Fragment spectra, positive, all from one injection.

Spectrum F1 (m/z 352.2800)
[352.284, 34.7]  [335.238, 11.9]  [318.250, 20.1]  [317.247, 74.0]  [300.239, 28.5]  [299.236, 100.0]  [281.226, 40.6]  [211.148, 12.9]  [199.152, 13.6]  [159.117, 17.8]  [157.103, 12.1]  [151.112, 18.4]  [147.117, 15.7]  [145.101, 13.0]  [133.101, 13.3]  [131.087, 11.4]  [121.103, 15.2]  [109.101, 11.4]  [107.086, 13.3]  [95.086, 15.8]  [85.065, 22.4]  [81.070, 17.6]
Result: Small ions: 147.117 C11H15+, 145.101 C11H13+, 133.101 C10H13+, 109.101 C8H13+, 107.086 C8H11+, 95.086 C7H11+, 81.070 C6H9+. No formula scored well. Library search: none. It comes off at 284 s.

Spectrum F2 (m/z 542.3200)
[542.322, 1.3](C28H49NO7P+ (precursor))  [185.077, 5.6]  [184.073, 100.0](C5H15NO4P+)  [165.091, 1.5]  [149.096, 1.3]  [126.022, 1.1]  [125.000, 5.2](C2H6O4P+)  [109.101, 1.1]  [104.107, 11.4](C5H14NO+)  [95.085, 1.4]  [86.096, 12.6](C5H12N+)  [81.070, 1.1]  [60.081, 3.2]
Result: Probably LPC 20:5, C28H48NO7P, as [M+H]+. Estimated probability 0.82. It comes off at 296 s.

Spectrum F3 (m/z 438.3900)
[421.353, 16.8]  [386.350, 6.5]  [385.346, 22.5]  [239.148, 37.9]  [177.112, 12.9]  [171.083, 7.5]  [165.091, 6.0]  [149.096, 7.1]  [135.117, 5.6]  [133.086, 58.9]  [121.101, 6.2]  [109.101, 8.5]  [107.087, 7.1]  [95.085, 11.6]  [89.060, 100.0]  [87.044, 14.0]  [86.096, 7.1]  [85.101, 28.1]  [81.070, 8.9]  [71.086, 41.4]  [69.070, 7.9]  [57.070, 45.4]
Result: Small ions: 135.117 C10H15+, 121.101 C9H13+, 109.101 C8H13+, 95.085 C7H11+, 89.060 C4H9O2+, 87.044 C4H7O2+, 86.096 C5H12N+, 85.101 C6H13+, 81.070 C6H9+, 71.086 C5H11+, 69.070 C5H9+, 57.070 C4H9+. No formula scored well. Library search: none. It comes off at 333 s.

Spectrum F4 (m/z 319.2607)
[319.262, 66.5](C21H35O2+ (precursor))  [177.166, 22.5]  [175.148, 21.2](C13H19+)  [163.148, 32.6](C12H19+)  [161.132, 20.5](C12H17+)  [149.133, 27.2](C11H17+)  [147.117, 22.9](C11H15+)  [135.117, 50.1](C10H15+)  [133.101, 25.3](C10H13+)  [121.101, 94.7](C9H13+)  [119.086, 38.1](C9H11+)  [109.101, 41.5](C8H13+)  [107.085, 72.6](C8H11+)  [105.070, 32.4](C8H9+)  [95.085, 77.8](C7H11+)  [93.070, 100.0](C7H9+)  [91.054, 29.0](C7H7+)  [83.086, 21.3](C6H11+)  [81.070, 62.8](C6H9+)  [79.054, 45.6](C6H7+)  [69.070, 27.6](C5H9+)  [67.055, 46.9](C5H7+)
Result: Tentatively the lipid FA 20:3;O methyl ester (C21H36O3, [M+H-H2O]+). Estimated probability 0.73. It comes off at 336 s.

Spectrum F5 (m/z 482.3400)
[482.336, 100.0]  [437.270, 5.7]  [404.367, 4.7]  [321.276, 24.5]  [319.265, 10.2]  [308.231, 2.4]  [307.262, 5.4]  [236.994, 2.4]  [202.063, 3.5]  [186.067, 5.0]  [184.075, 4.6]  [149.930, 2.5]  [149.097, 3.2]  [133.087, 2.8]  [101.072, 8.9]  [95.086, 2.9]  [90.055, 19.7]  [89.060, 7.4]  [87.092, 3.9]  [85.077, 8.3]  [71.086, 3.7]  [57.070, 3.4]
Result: Small ions: 149.097 C10H13O+, 133.087 C6H13O3+, 101.072 C4H9N2O+, 95.086 C7H11+, 90.055 C3H8NO2+, 89.060 C4H9O2+, 87.092 C4H11N2+, 85.077 C4H9N2+, 71.086 C5H11+, 57.070 C4H9+. No formula scored well. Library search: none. It comes off at 353 s.

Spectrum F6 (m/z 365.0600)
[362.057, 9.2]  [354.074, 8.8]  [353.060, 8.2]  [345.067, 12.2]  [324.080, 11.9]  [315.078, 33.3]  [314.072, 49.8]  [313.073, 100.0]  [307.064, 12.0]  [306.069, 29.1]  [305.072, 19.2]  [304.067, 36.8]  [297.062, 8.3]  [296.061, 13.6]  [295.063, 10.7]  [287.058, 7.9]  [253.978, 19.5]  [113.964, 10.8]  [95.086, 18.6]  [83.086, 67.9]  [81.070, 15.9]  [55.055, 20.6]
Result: Small ions: 95.086 C7H11+, 83.086 C6H11+, 81.070 C6H9+, 55.055 C4H7+. No formula scored well. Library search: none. It comes off at 470 s.

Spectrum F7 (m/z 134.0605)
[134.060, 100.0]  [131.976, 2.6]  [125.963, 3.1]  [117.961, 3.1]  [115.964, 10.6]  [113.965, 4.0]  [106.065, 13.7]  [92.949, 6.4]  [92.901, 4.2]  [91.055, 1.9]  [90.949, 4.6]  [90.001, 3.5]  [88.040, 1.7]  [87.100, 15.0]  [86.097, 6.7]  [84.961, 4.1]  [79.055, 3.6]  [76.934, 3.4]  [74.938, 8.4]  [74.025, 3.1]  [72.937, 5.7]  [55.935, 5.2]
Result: Ion formula probably C8H8NO+. This spectrum alone may not be enough to confirm it. It comes off at 493 s.

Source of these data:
Organism: Mus musculus
Instrument: Q Exactive
Preparation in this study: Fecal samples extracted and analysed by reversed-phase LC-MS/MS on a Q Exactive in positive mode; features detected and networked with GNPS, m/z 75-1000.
Treatment: air (control)
Material: feces
Health: healthy
Medium: high-fat diet
Time: age 12 weeks
Method: RPLC positive mode Q Exactive
Genotype: Ldlr knockout
Study: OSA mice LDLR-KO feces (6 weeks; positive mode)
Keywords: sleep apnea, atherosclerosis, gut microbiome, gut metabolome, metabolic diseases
